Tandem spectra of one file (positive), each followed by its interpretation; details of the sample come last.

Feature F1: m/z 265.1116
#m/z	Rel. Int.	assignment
150.0414	0.05
201.1130	0.05	C11H13N4+ loss of CH4OS
233.0858	0.05	C11H13N4S+ loss of CH4O
234.0930	1.00	C11H14N4S+•
235.0943	0.05
236.0856	0.07	C11H14N3OS+ loss of CH3N
247.1053	0.07
265.1112	0.75	C12H17N4OS+ precursor
Call: Best ion formula, uncertain: C12H17N4OS+. (p = 0.76). RT 2.7 min.

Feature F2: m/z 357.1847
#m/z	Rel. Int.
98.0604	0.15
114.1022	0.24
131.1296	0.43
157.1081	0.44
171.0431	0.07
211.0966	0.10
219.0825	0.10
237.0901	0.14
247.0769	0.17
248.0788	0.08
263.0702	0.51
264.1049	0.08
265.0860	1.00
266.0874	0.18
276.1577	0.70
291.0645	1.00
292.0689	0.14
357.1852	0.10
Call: Fragments with one fitting formula: 157.1081 C6H13N4O+, 114.1022 C5H12N3+, 98.0604 C5H8NO+. No confident formula. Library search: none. RT 3.2 min.

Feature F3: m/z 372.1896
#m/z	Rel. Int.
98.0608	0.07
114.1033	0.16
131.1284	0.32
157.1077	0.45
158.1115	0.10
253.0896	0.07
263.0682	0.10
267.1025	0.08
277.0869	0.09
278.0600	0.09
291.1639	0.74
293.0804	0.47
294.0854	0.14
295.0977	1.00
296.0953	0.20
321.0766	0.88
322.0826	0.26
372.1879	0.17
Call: Fragments with one fitting formula: 157.1077 C6H13N4O+, 131.1284 C5H15N4+. No confident formula. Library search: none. RT 3.2 min.

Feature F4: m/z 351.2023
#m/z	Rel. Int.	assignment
119.0485	0.07	C8H7O+
147.0445	0.11	C9H7O2+
175.0371	0.48	C8H5N3O2+•
176.0427	0.05
207.0652	1.00	C11H11O4+
208.0659	0.13
278.1391	0.05	C15H20NO4+ loss of C2H7N3
351.2055	0.10	C17H27N4O4+ precursor
Call: Likely formula C17H26N4O4 ([M+H]+, ion C17H27N4O4+). Likely class: Cinnamic acids and derivatives. (p = 0.84). RT 3.4 min.
Possible structures for C17H26N4O4 [M+H]+ (probability): CNC(=N)NCCCCNC(=O)C=Cc1cc(OC)c(O)c(OC)c1 (in silico) 0.11 | none of these 0.89

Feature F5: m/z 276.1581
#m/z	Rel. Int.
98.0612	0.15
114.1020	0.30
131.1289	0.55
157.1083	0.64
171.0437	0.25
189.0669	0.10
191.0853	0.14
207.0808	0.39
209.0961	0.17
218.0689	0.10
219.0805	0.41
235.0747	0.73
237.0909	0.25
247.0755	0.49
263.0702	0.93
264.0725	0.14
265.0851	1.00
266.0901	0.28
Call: Fragments with one fitting formula: 131.1289 C5H15N4+, 114.1020 C5H12N3+. No confident formula. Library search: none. RT 3.5 min.

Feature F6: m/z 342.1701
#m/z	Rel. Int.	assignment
205.0656	0.06
233.0589	0.13
237.0911	0.18	C16H13O2+
238.0924	0.04
265.0851	1.00	C17H13O3+ loss of C3H11NO
266.0909	0.15
282.0889	0.07
297.1129	0.51	C18H17O4+ loss of C2H7N
298.1158	0.08
Call: Ion formula C20H24NO4+; adduct and structure open. (p = 1.00). RT 3.5 min.
Possible structures for C20H23NO4 [M+H]+ (probability): Magnoflorine, COc1cc2c3c(c1[O-])-c1c(ccc(OC)c1O)CC3[N+](C)(C)CC2 0.30 | none of these 0.70

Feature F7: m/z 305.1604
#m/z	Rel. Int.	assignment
70.0659	0.32	C4H8N+
112.0865	0.40	C5H10N3+
117.0312	0.11
145.0280	0.57	C9H5O2+
146.0321	0.05
149.0604	0.10
177.0547	1.00	C10H9O3+
178.0565	0.09
194.0803	0.04	C10H12NO3+
305.1621	0.08	C15H21N4O3+ precursor
Call: Likely formula C15H20N4O3 ([M+H]+, ion C15H21N4O3+). (p = 0.80). RT 3.5 min.
Possible structures for C15H20N4O3 [M+H]+ (probability): COc1cc(C=CC(=O)NC2CCCN2C(=N)N)ccc1O (in silico) 0.17 | COc1ccc(C=CC(=O)NC2CCCN2C(=N)N)cc1O 0.06 | none of these 0.77

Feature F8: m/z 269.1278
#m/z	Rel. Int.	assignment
130.0644	0.52	C9H8N+
181.0741	0.14
182.0836	1.00	C12H10N2+•
183.0883	0.10
197.0718	0.53
198.0779	0.62	C12H10N2O+•
206.0840	0.32	C14H10N2+•
207.0911	0.25	C14H11N2+ loss of C2H6O2
208.0977	0.13
219.0902	0.51	C15H11N2+ loss of CH6O2
220.0986	0.27	C15H12N2+•
221.1085	0.22
223.1225	0.19	C15H15N2+ loss of CH2O2
232.0974	0.10
233.1071	0.40	C16H13N2+ loss of 2 H2O
251.1168	0.66	C16H15N2O+ loss of H2O
252.1201	0.12
269.1270	0.12	C16H17N2O2+ precursor
Call: [M+H]+ of C16H16N2O2; a weak lead is 5-(9H-pyrido[3,4-b]indol-1-yl)pent-2-ene-1,5-diol, OCC=CCC(O)c1nccc2c1[nH]c1ccccc12 or something close to it. Likely class: Harmala alkaloids. (p = 0.50). RT 3.6 min.
Possible structures for C16H16N2O2 [M+H]+ (probability): 5-(9H-pyrido[3,4-b]indol-1-yl)pent-2-ene-1,5-diol, OCC=CCC(O)c1nccc2c1[nH]c1ccccc12 0.40 | [(2R,5S)-5-(9H-pyrido[3,4-b]indol-1-yl)oxolan-2-yl]methanol, OCC1CCC(c2nccc3c2[nH]c2ccccc23)O1 0.08 | C=C(CO)CC(O)c1nccc2c1[nH]c1ccccc12 (in silico) 0.04 | none of these 0.48

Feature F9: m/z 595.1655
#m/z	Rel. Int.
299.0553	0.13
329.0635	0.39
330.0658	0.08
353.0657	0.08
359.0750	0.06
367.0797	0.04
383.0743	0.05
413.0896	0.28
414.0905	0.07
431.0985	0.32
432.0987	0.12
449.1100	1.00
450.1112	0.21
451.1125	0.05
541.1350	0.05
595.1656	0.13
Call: Ion formula C27H31O15+; adduct and structure open. RT 3.6 min.

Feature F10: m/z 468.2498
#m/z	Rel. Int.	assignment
145.0272	0.18	C9H5O2+
146.1660	0.05
147.0434	0.65	C9H7O2+
177.0549	1.00	C10H9O3+
178.0571	0.09
204.1028	0.43
205.1038	0.08
234.1139	0.04
248.1287	0.14	C14H18NO3+
249.1352	0.06
275.1753	0.09	C16H23N2O2+
292.2045	0.11	C21H26N+
293.2023	0.04
322.2119	0.36	C17H28N3O3+
323.2164	0.08
451.2227	0.27	C26H31N2O5+ loss of NH3
452.2269	0.11
468.2455	0.23	C26H34N3O5+ precursor
Call: [M+H]+ of C26H33N3O5; a weak lead is COc1cc(C=CC(=O)NCCCCN(CCCN)C(=O)C=Cc2ccc(O)cc2)ccc1O or something close to it. Likely class: Cinnamic acids and derivatives. (p = 0.53). RT 3.9 min.
Possible structures for C26H33N3O5 [M+H]+ (probability): COc1cc(C=CC(=O)NCCCCN(CCCN)C(=O)C=Cc2ccc(O)cc2)ccc1O 0.12 | COc1cc(C=CC(=O)NCCCCNCCCNC(=O)C=Cc2ccc(O)cc2)ccc1O 0.11 | COc1cc(C=CC(=O)N(CCCCN)CCCNC(=O)C=Cc2ccc(O)cc2)ccc1O 0.10 | COc1cc(C=CC(=O)NCCCNCCCCNC(=O)C=Cc2ccc(O)cc2)ccc1O 0.05 | none of these 0.62

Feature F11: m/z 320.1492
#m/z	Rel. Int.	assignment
86.0969	0.76	C5H12N+
123.0423	0.19
131.0485	0.48	C9H7O+
135.0430	0.40	C8H7O2+
138.0909	0.37	C8H12NO+
149.0239	0.39	C8H5O3+
151.0378	1.00	C8H7O3+
152.1047	0.24
159.0445	0.48	C10H7O2+
161.0589	0.36	C10H9O2+
170.1172	0.62	C9H16NO2+
187.0384	0.44	C11H7O3+
188.0448	0.28
189.0544	0.60	C11H9O3+
217.0501	0.66
273.1347	0.19	C16H19NO3+•
274.1432	0.32	C16H20NO3+ loss of CH2O2
302.1385	0.61	C17H20NO4+ loss of H2O
Call: Tentatively O=C(C=CC(O)C(O)c1ccc2c(c1)OCO2)N1CCCCC1 (C17H21NO5, [M+H]+). (p = 0.56). RT 4.3 min.
Possible structures for C17H21NO5 [M+H]+ (probability): O=C(C=CC(O)C(O)c1ccc2c(c1)OCO2)N1CCCCC1 0.56 | O=C(C(O)C(O)C=Cc1ccc2c(c1)OCO2)N1CCCCC1 0.08 | none of these 0.36

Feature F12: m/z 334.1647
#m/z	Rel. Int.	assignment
112.0716	0.06
131.0497	0.13	C9H7O+
135.0432	0.13	C8H7O2+
138.0909	0.12	C8H12NO+
149.0212	0.09
149.0587	0.06	C9H9O2+
150.0300	0.12	C8H6O3+•
159.0435	0.15	C10H7O2+
161.0602	0.13	C10H9O2+
165.0539	1.00	C9H9O3+
166.0579	0.10
187.0387	0.14	C11H7O3+
188.0466	0.15	C11H8O3+•
189.0539	0.18	C11H9O3+
217.0482	0.13	C12H9O4+
273.1375	0.06
274.1446	0.08
302.1375	0.17	C17H20NO4+ loss of CH4O
Call: Tentatively COC(c1ccc2c(c1)OCO2)C(O)C=CC(=O)N1CCCCC1 (C18H23NO5, [M+H]+). (p = 0.56). RT 4.9 min.
Possible structures for C18H23NO5 [M+H]+ (probability): COC(c1ccc2c(c1)OCO2)C(O)C=CC(=O)N1CCCCC1 0.56 | none of these 0.44

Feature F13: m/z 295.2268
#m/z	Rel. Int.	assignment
81.0692	0.24	C6H9+
91.0545	0.26	C7H7+
93.0698	0.35	C7H9+
95.0857	0.31	C7H11+
105.0689	0.27	C8H9+
107.0860	0.27	C8H11+
109.1010	0.23	C8H13+
119.0848	0.33	C9H11+
121.1006	0.29	C9H13+
133.1007	0.41	C10H13+
145.1019	0.24
147.1159	0.53	C11H15+
151.1111	1.00	C10H15O+
161.1336	0.23
163.1120	0.25	C11H15O+
165.1274	0.57	C11H17O+
179.1444	0.24
277.2167	0.54	C18H29O2+ loss of H2O
Call: Likely formula C18H30O3 ([M+H]+, ion C18H31O3+). This scan alone may not settle the call. (p = 0.82). RT 5.2 min.

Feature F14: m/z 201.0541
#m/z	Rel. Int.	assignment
109.0521	0.20
115.0543	1.00	C9H7+ loss of C3H2O3
116.0565	0.05
143.0487	0.28	C10H7O+ loss of C2H2O2
159.0443	0.04	C10H7O2+ loss of C2H2O
171.0421	0.10
173.0604	0.05
201.0544	0.18	C12H9O3+ precursor
Call: Ion formula C12H9O3+; adduct and structure open. (p = 1.00). RT 5.6 min.
Possible structures (probability): Piperic Acid, O=C(O)C=CC=Cc1ccc2c(c1)OCO2 as [M+H-H2O]+ 0.30 | 4-(1,3-benzodioxol-5-ylmethylidene)cyclobut-2-en-1-one, O=C1C=CC1=Cc1ccc2c(c1)OCO2 as [M+H]+ 0.03 | none of these 0.67

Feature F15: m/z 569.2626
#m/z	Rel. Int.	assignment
296.1261	1.00
297.1291	0.21
314.1369	0.23
315.1369	0.05	C22H19O2+
Call: Best ion formula, uncertain: C32H38N2NaO6+. (p = 0.81). RT 5.9 min.

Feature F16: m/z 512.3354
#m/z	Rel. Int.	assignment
86.0957	0.07	C5H12N+
104.1080	0.29
184.0728	1.00	C5H15NO4P+
185.0769	0.08
258.1112	0.08
274.1486	0.04
311.2590	0.08
494.3260	0.06
512.3360	0.41	C24H51NO8P+ precursor
Call: A weak lead: LPC 16:0;O, C24H50NO8P, [M+H]+. (p = 0.99). RT 5.9 min.

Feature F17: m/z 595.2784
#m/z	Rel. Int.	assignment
308.1254	1.00	C17H19NNaO3+
309.1288	0.17
326.1362	0.17	C17H21NNaO4+
Call: Likely formula C34H40N2O6 ([M+Na]+, ion C34H40N2NaO6+). Another ion of the same compound would help confirm this. (p = 0.80). RT 6.0 min.

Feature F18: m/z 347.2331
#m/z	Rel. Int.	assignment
98.0608	0.09
135.0435	1.00	C8H7O2+
136.0485	0.07
149.0615	0.05
154.1237	0.09
180.1387	0.16	C11H18NO+
183.0808	0.05	C13H11O+
187.0742	0.08	C12H11O2+
213.0917	0.08
231.1020	0.08	C14H15O3+
302.1752	0.62	C18H24NO3+ loss of C2H7N
303.1795	0.06
Call: Likely formula C20H30N2O3 ([M+H]+, ion C20H31N2O3+). Likely class: Benzodioxoles. (p = 0.78). RT 6.2 min.

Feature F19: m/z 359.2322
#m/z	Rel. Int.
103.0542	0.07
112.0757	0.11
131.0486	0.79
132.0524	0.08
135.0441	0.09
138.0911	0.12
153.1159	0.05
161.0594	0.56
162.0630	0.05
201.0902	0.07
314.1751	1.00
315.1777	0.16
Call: Fragments with one fitting formula: 138.0911 C8H12NO+, 112.0757 C6H10NO+, 103.0542 C8H7+. Tentative formulas, best first: C21H31N2O3+ (77% of fragment height). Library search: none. RT 6.5 min.

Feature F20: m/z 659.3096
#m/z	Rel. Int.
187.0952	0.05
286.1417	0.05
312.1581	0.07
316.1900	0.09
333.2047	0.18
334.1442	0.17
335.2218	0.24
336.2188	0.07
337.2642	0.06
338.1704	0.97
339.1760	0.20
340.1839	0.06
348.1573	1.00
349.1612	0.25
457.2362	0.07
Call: Tentative formulas, best first: C39H44N2NaO6+ (100% of fragment height). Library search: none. RT 6.6 min.

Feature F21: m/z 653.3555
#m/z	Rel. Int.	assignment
335.2204	0.18	C20H31O4+
336.2223	0.05
338.1724	1.00	C19H25NNaO3+
339.1757	0.19
Call: Best ion formula, uncertain: C38H50N2NaO6+. (p = 0.51). RT 6.7 min.

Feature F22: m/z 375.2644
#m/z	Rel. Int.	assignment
98.0592	0.06	C5H8NO+
135.0434	1.00	C8H7O2+
136.0473	0.10
208.1695	0.13	C13H22NO+
330.2054	0.95	C20H28NO3+ loss of C2H7N
331.2098	0.18
Call: Likely formula C22H34N2O3 ([M+H]+, ion C22H35N2O3+). (p = 0.77). RT 6.9 min.

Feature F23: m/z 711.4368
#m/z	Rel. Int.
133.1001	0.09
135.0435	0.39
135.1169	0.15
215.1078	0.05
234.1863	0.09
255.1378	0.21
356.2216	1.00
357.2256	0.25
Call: Possibly a dimer of the ion at 356.2216. Fragments with one fitting formula: 135.1169 C10H15+, 133.1001 C10H13+. No confident formula. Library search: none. RT 7.4 min.

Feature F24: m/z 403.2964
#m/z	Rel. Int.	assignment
131.0476	0.05
135.0433	1.00	C8H7O2+
136.0476	0.05
159.0449	0.11
161.0600	0.14	C10H9O2+
173.0589	0.06	C11H9O2+
236.2005	0.07	C15H26NO+
285.1491	0.18
358.2382	0.44	C22H32NO3+ loss of C2H7N
359.2380	0.11
Call: Best ion formula, uncertain: C24H39N2O3+. Likely class: Benzodioxoles. (p = 0.71). RT 7.6 min.
Possible structures for C24H35NO3 [M+NH4]+ (probability): CC(C)CNC(=O)C=CCCCCCCCCC=Cc1ccc2c(c1)OCO2 0.17 | none of these 0.83

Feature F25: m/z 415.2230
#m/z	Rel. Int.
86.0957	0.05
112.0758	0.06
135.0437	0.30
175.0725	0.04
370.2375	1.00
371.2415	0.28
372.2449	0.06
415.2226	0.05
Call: Fragments with one fitting formula: 112.0758 C6H10NO+, 86.0957 C5H12N+. No confident formula. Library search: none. RT 7.8 min.

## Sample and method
Source given for the study: food metagenome
Instrument: maXis
Preparation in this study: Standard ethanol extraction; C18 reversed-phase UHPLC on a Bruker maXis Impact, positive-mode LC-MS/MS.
Extract: ethanol
Material: steak crostini bread
Method: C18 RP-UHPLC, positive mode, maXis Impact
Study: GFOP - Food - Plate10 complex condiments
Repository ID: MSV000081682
